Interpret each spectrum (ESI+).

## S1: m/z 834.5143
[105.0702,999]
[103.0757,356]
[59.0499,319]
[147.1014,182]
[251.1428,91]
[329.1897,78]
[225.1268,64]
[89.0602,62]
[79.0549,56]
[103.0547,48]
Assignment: Low-mass fragments fit 147.1014 C7H15O3+, 105.0702 C8H9+, 103.0757 C5H11O2+, 89.0602 C4H9O2+, 79.0549 C6H7+. No formula scored well. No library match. Collision energy 27.5.

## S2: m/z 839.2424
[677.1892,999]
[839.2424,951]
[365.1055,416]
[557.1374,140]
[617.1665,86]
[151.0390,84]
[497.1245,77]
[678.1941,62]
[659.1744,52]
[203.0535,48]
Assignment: Mass differences fit C6H10O5 to 677.1892. No formula scored well. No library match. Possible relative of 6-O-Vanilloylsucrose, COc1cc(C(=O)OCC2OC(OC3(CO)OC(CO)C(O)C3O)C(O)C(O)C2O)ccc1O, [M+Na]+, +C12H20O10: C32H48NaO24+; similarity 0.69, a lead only. Collision energy 27.5.

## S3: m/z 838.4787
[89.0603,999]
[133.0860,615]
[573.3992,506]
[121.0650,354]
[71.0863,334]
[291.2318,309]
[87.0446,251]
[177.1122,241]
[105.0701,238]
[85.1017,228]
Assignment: Low-mass fragments fit 133.0860 C6H13O3+, 121.0650 C8H9O+, 105.0701 C8H9+, 89.0603 C4H9O2+, 87.0446 C4H7O2+, 85.1017 C6H13+. No formula scored well. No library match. Collision energy 27.5.

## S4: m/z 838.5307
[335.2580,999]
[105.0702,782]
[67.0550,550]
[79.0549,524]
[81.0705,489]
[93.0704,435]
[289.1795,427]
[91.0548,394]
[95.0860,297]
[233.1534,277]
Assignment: Low-mass fragments fit 105.0702 C8H9+, 95.0860 C7H11+, 93.0704 C7H9+, 91.0548 C7H7+, 81.0705 C6H9+, 79.0549 C6H7+. No formula scored well. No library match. Collision energy 27.5.

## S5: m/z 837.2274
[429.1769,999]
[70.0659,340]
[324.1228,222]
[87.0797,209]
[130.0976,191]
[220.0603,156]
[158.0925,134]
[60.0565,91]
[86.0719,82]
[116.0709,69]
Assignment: Low-mass fragments fit 158.0925 C6H12N3O2+, 130.0976 C5H12N3O+, 116.0709 C5H10NO2+. No formula scored well. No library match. Collision energy 27.5.

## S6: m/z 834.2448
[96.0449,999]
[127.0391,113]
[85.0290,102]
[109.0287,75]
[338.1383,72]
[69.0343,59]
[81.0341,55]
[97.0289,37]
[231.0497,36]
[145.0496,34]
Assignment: Low-mass fragments fit 127.0391 C6H7O3+, 109.0287 C6H5O2+, 96.0449 C5H6NO+, 85.0290 C4H5O2+, 81.0341 C5H5O+. No formula scored well. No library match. Collision energy 27.5.

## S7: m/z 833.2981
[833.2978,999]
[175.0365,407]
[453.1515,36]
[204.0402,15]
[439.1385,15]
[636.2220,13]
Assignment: Ion C42H50NaO16+, likely [M+Na]+ of C42H50O16; structure open. Estimated probability 0.82. Collision energy 27.5.
Candidates for C42H50O16 [M+Na]+, with the chance of each: COc1cc(C(O)C(CO)Oc2c(OC)cc(C3OCC4C(c5cc(OC)c(OC(CO)C(O)c6ccc(O)c(OC)c6)c(OC)c5)OCC34)cc2OC)ccc1O, p=22% | COc1cc(C(O)C(CO)Oc2ccc(C(O)C(CO)Oc3c(OC)cc(C4OCC5C(c6cc(OC)c(O)c(OC)c6)OCC45)cc3OC)cc2OC)ccc1O, p=6% | COc1cc(C(O)C(CO)Oc2c(OC)cc(C(O)C(CO)Oc3c(OC)cc(C4Oc5c(OC)cc(C=CCO)cc5C4CO)cc3OC)cc2OC)ccc1O, p=5% | COc1cc(C(O)C(CO)Oc2c(OC)cc(C3OCC4C(c5cc(OC)c(OC(CO)C(O)c6cccc(O)c6OC)c(OC)c5)OCC34)cc2OC)ccc1O, p=4% | none of these, p=63%
Peaks: 833.2978: precursor | 453.1515: C23H26NaO8+ | 175.0365: C8H8NaO3+

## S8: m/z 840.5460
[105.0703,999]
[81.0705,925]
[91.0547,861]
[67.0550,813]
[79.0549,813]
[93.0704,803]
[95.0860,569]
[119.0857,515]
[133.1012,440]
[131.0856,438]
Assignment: Low-mass fragments fit 133.1012 C10H13+, 131.0856 C10H11+, 119.0857 C9H11+, 105.0703 C8H9+, 95.0860 C7H11+, 93.0704 C7H9+, 91.0547 C7H7+, 81.0705 C6H9+, 79.0549 C6H7+. No formula scored well. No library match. Collision energy 27.5.

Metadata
Source given for the study: Scutellaria barbata
Mass spectrometer: Q Exactive
Title: Reference metabolome of Scutellaria barbata, several tissues, redundant spectra removed
